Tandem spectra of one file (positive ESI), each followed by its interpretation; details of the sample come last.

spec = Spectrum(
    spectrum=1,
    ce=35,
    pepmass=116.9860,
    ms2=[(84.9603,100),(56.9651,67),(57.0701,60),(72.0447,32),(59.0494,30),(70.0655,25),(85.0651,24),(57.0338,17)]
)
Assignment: Reads as inorganic or metal-containing ion. A better scan would help confirm this. Estimated probability 0.78. tR 8.8 min.

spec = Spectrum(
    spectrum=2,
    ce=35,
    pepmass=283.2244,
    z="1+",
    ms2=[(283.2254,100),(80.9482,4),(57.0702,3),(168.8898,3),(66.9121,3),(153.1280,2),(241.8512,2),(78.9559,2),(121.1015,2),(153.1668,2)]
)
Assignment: Composition C15H32NaO3+; not identified further. This ion alone may not settle the call. tR 8.7 min.

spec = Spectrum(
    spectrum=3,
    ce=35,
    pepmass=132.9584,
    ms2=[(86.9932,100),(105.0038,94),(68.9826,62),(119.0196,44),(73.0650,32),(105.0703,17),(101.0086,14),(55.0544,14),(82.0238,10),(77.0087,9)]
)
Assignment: Unknown. tR 8.7 min.

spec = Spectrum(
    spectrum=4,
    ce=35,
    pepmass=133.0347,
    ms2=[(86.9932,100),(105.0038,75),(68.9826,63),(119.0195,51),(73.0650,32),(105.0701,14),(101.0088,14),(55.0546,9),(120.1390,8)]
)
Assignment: Reads as magnesium adduct ion (MgC3H9O4+). Estimated probability 0.97. The spectrum may be mixed. tR 8.9 min.

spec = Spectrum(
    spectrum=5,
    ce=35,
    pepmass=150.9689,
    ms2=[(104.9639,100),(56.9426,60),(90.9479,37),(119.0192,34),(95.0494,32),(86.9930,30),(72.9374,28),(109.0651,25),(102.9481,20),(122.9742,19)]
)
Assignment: Reads as inorganic or metal-containing ion. Estimated probability 0.80. tR 8.8 min.

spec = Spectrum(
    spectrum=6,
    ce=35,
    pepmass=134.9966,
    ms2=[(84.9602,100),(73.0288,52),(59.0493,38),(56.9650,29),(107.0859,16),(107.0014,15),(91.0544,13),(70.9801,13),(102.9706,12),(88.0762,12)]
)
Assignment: Reads as metal adduct ion. Estimated probability 0.85. The spectrum may be mixed. tR 8.8 min.

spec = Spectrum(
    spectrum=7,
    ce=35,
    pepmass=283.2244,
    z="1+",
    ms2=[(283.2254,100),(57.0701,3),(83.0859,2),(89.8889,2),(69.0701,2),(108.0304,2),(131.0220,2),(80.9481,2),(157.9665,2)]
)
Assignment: Composition C15H32NaO3+; not identified further. This ion alone may not settle the call. tR 8.8 min.

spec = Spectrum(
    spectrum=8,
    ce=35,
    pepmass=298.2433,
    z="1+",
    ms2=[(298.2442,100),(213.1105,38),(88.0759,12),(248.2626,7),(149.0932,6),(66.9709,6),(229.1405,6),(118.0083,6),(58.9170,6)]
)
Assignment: Small ions: 88.0759 C4H10NO+. tR 8.7 min.

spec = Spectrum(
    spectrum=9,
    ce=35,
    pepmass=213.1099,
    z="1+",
    ms2=[(213.1105,100,"C9H18NaO4+ (precursor)"),(84.9602,21),(69.0702,7,"C5H9+"),(95.0861,6,"C7H11+"),(67.0545,5,"C5H7+"),(83.0858,5,"C6H11+"),(71.0495,5,"C4H7O+"),(131.8457,5),(159.9261,4),(81.0703,4,"C6H9+")]
)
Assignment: Best ion formula, uncertain: C9H18NaO4+. Estimated probability 0.50. tR 8.9 min.

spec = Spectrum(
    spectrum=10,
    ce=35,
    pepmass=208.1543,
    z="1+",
    ms2=[(73.0288,100,"C3H5O2+"),(117.9801,5),(57.0701,3),(89.0601,3),(116.9723,2)]
)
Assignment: Tentatively 2-(2-butoxyethoxy)ethyl formate, CCCCOCCOCCOC=O (C9H18O4, [M+NH4]+). Likely class: Carboxylic acids and derivatives. Estimated probability 0.68. tR 8.8 min.
Possible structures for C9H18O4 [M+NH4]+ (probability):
68% 2-(2-butoxyethoxy)ethyl formate, CCCCOCCOCCOC=O
32% something else

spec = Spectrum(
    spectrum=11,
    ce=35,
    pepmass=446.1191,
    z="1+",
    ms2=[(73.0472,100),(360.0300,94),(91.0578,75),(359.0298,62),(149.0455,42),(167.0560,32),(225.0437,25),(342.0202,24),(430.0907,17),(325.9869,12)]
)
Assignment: Reads as siloxane background ion. Estimated probability 0.95. tR 8.8 min.

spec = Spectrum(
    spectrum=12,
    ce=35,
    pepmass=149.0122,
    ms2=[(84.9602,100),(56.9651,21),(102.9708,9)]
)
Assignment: Reads as calcium adduct ion (CaC3H9O4+). Estimated probability 0.96. tR 8.7 min.

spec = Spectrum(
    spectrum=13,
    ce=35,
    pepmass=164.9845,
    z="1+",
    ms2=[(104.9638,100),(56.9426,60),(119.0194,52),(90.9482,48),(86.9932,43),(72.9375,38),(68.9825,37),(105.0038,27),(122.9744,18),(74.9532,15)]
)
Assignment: Reads as inorganic or metal-containing ion. Estimated probability 0.80. tR 8.8 min.

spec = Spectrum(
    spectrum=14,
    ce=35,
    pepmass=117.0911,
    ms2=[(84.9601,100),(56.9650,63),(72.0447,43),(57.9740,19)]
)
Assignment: Likely formula C6H12O2 ([M+H]+, ion C6H13O2+). Much of the strong signal is not assigned to this ion. The spectrum may be mixed. tR 8.7 min.

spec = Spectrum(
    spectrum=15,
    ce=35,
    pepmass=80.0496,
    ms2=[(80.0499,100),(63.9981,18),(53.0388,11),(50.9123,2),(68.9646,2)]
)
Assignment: Best ion formula, uncertain: C5H6N+. tR 8.8 min.

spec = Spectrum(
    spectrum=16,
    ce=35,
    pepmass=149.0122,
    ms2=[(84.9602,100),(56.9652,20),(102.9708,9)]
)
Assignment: Reads as calcium adduct ion (CaC3H9O4+). Estimated probability 0.96. tR 8.8 min.

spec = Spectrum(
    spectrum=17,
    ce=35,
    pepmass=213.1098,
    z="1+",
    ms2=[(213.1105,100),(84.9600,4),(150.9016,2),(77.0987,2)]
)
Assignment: Composition C9H18NaO4+; not identified further. This ion alone may not settle the call. tR 8.8 min.

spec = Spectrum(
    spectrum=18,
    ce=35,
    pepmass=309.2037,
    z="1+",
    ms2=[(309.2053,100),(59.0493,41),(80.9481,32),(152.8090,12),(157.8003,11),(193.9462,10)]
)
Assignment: Composition C16H30NaO4+; not identified further. This ion alone may not settle the call. tR 8.7 min.

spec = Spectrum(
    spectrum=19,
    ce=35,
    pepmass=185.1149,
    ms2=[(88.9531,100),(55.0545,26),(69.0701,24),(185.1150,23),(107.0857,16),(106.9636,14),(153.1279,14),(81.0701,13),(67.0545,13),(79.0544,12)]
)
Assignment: Best ion formula, uncertain: C8H18NaO3+. tR 8.8 min.

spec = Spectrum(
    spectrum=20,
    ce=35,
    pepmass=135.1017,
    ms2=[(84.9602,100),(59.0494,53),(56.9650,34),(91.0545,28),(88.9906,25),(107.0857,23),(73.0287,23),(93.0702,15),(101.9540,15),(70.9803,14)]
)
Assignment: Best ion formula, uncertain: C6H15O3+. Much of the strong signal is not assigned to this ion. The spectrum may be mixed. tR 8.9 min.

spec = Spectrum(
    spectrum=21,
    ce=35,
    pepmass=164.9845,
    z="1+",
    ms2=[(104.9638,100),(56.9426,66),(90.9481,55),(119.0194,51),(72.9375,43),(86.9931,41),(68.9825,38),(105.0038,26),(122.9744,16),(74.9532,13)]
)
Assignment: Reads as inorganic or metal-containing ion. Estimated probability 0.80. tR 8.7 min.

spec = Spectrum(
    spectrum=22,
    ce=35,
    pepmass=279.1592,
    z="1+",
    ms2=[(149.0239,100,"C8H5O3+"),(57.0703,12,"C4H9+"),(121.0287,5,"C7H5O2+"),(219.0574,4),(59.0494,3),(139.1123,2),(279.1579,2,"C16H23O4+ (precursor)"),(103.0759,2)]
)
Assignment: Likely Dibutyl phthalate, CCCCOC(=O)c1ccccc1C(=O)OCCCC or a close isomer (C16H22O4, [M+H]+). Estimated probability 0.82. tR 8.9 min.
Possible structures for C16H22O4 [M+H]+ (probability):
82% Dibutyl phthalate, CCCCOC(=O)c1ccccc1C(=O)OCCCC
6% Diisobutyl phthalate, CC(C)COC(=O)c1ccccc1C(=O)OCC(C)C
12% something else

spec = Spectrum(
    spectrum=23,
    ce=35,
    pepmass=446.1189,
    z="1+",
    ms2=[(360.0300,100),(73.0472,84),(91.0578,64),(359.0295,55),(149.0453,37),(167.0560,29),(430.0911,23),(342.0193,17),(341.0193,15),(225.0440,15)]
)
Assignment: Reads as siloxane background ion. Estimated probability 0.95. tR 8.8 min.

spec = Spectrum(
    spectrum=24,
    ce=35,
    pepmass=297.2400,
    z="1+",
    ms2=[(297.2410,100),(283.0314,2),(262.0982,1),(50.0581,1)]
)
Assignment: Composition C16H34NaO3+; not identified further. This ion alone may not settle the call. tR 8.8 min.

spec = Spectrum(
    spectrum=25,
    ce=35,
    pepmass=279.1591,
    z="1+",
    ms2=[(149.0239,100,"C8H5O3+"),(57.0702,10,"C4H9+"),(121.0288,4,"C7H5O2+"),(219.0572,3),(103.0756,2),(59.0494,2),(201.0470,2)]
)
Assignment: Likely Dibutyl phthalate, CCCCOC(=O)c1ccccc1C(=O)OCCCC or a close isomer (C16H22O4, [M+H]+). Likely class: Benzene and substituted derivatives. Estimated probability 0.82. tR 8.8 min.
Possible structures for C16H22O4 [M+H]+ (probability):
82% Dibutyl phthalate, CCCCOC(=O)c1ccccc1C(=O)OCCCC
6% Diisobutyl phthalate, CC(C)COC(=O)c1ccccc1C(=O)OCC(C)C
12% something else

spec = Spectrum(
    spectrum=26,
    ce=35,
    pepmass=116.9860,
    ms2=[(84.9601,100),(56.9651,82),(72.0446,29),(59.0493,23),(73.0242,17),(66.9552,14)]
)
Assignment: Reads as inorganic or metal-containing ion. A better scan would help confirm this. Estimated probability 0.78. tR 8.7 min.

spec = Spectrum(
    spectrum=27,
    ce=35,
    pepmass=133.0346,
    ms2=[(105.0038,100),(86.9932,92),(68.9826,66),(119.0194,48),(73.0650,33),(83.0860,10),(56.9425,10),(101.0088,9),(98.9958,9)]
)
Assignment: Reads as magnesium adduct ion (MgC3H9O4+). Estimated probability 0.97. The spectrum may be mixed. tR 8.8 min.

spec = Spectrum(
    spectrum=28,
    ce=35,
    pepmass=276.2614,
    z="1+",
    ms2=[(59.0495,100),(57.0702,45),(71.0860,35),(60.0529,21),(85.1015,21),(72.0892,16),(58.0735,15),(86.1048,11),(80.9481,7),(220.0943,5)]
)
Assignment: Likely formula C16H34O3 ([M+H]+, ion C16H35O3+). What was isolated is the M+1 isotope of that ion. Estimated probability 0.92. tR 8.7 min.

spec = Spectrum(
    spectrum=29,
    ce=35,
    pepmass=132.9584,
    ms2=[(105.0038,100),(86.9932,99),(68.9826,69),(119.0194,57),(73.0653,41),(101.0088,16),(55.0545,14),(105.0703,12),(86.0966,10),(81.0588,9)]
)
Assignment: Not annotated. tR 8.8 min.

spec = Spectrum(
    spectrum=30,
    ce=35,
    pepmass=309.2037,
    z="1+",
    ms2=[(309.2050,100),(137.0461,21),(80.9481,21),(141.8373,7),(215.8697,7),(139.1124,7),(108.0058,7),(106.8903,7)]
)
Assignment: Composition C16H30NaO4+; not identified further. This ion alone may not settle the call. tR 8.9 min.

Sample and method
Sample origin: Vibrio cholerae
MS platform: Thermo Fusion Orbitrap
Run details: strain: N16961 background; method: rp pos; material: bacterial cells; factor: mutanat; sample source: Bacterial origin
Project: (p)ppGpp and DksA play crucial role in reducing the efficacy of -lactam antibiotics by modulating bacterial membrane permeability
